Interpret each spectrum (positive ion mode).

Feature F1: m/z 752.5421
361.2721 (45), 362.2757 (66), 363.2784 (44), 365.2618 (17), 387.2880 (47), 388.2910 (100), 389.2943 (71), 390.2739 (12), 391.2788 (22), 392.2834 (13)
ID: Unassigned. RT = 56.1 min

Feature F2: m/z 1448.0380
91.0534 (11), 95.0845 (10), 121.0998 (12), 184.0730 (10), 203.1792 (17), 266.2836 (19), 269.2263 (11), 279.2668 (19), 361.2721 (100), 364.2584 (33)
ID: A weak lead: PE O-36:5, C41H74NO7P, [2M+H]+. Another ion of the same compound would help confirm this. RT = 56.2 min.
Peaks:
  91.0534: C7H7+
  95.0845: C7H11+
  121.0998: C9H13+
  184.0730: C5H15NO4P+
  203.1792: C15H23+
  266.2836: C18H36N+
  279.2668: C19H35O+
  361.2721: C23H37O3+
  364.2584: C18H39NO4P+

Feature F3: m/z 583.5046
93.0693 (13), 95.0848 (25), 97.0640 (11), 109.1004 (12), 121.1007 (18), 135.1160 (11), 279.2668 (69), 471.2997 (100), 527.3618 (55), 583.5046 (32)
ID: Small ions: 135.1160 C10H15+, 121.1007 C9H13+, 109.1004 C8H13+, 95.0848 C7H11+, 93.0693 C7H9+. RT = 56.3 min

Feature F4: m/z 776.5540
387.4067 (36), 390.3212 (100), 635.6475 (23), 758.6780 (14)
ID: Best ion formula, uncertain: C45H79NO7P+. RT = 56.4 min

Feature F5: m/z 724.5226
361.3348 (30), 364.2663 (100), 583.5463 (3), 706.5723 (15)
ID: Best ion formula, uncertain: C41H75NO7P+. RT = 56.4 min

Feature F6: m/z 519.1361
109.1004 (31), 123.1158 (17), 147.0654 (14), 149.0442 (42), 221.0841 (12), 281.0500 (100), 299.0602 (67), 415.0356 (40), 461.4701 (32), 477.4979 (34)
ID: Small ions: 123.1158 C9H15+, 109.1004 C8H13+. RT = 56.6 min

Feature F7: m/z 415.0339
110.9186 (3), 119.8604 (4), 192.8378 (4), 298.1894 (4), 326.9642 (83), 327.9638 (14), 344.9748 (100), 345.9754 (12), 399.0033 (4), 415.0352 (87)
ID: Reads as inorganic or metal-containing ion. RT = 56.7 min

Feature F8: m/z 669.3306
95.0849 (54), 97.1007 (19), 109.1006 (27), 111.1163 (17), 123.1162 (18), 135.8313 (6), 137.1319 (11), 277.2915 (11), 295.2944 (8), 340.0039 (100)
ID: Small ions: 137.1319 C10H17+, 123.1162 C9H15+, 111.1163 C8H15+, 109.1006 C8H13+, 97.1007 C7H13+, 95.0849 C7H11+. RT = 56.8 min

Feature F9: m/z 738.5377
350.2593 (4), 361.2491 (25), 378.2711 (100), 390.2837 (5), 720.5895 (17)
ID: Best ion formula, uncertain: C42H77NO7P+. RT = 57.1 min

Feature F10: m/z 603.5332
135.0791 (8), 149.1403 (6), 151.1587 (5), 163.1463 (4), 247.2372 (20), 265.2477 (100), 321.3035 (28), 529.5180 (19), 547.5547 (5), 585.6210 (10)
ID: The ion is C39H71O4+. A better scan would help confirm this. RT = 57.1 min

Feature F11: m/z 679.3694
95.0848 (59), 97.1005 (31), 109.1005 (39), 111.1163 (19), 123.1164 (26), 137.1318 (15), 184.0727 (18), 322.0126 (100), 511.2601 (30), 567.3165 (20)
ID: Small ions: 137.1318 C10H17+, 123.1164 C9H15+, 111.1163 C8H15+, 109.1005 C8H13+, 97.1005 C7H13+, 95.0848 C7H11+. RT = 57.3 min

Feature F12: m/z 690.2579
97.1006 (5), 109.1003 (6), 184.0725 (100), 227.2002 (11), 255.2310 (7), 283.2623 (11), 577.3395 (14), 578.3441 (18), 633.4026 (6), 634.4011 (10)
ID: Small ions: 109.1003 C8H13+, 97.1006 C7H13+. RT = 57.4 min

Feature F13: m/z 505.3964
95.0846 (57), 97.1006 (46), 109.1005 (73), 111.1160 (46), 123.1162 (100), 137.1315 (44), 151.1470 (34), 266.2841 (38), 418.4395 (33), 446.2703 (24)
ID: Best ion formula, uncertain: C30H53N2O4+. RT = 57.6 min.
Peaks:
  95.0846: C7H11+
  97.1006: C7H13+
  109.1005: C8H13+
  111.1160: C8H15+
  123.1162: C9H15+
  137.1315: C10H17+
  151.1470: C11H19+
  266.2841: C18H36N+

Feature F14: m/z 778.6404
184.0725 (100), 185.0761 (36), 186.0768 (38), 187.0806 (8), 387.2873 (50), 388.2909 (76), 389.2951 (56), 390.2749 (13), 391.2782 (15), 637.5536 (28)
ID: No annotation. RT = 57.7 min

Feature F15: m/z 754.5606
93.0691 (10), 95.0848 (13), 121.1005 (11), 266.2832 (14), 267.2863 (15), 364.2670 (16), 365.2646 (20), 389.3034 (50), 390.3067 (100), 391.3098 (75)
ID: Small ions: 121.1005 C9H13+, 95.0848 C7H11+, 93.0691 C7H9+. RT = 57.8 min

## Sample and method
Sample origin: Homo sapiens
Instrument: LTQ Orbitrap Velos
Treatment: icMERS-CoV infection
Time: 12 h
Extract: MPLEx chloroform phase (lipids)
Method: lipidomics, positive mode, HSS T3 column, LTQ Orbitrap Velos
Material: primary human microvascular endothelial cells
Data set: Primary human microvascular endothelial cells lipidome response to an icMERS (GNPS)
Tags: omics, lipidomics, MERS-CoV
MassIVE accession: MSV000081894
